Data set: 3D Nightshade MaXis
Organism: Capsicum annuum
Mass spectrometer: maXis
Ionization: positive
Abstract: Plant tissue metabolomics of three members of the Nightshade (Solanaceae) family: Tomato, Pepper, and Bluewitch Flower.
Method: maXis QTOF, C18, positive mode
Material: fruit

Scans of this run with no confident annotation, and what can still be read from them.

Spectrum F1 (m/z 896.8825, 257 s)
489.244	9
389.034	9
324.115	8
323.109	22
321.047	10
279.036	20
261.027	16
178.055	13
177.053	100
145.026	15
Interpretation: No confident formula. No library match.

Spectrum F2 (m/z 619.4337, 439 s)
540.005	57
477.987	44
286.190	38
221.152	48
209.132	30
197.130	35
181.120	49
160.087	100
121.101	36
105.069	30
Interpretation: C40H59O5+; most likely C40H58O5 as [M+H]+. No structure assigned. Confidence 0.77.
Peaks: 221.152 C14H21O2+ | 209.132 C16H17+ | 181.120 C11H17O2+ | 121.101 C9H13+ | 105.069 C8H9+

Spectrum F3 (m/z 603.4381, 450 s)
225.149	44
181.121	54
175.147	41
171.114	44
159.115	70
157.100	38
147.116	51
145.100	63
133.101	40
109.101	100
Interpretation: Best ion formula, uncertain: C40H59O4+. Confidence 0.89.
Peaks: 225.149 C13H21O3+ | 181.121 C11H17O2+ | 175.147 C13H19+ | 157.100 C12H13+ | 147.116 C11H15+ | 145.100 C11H13+ | 133.101 C10H13+ | 109.101 C8H13+
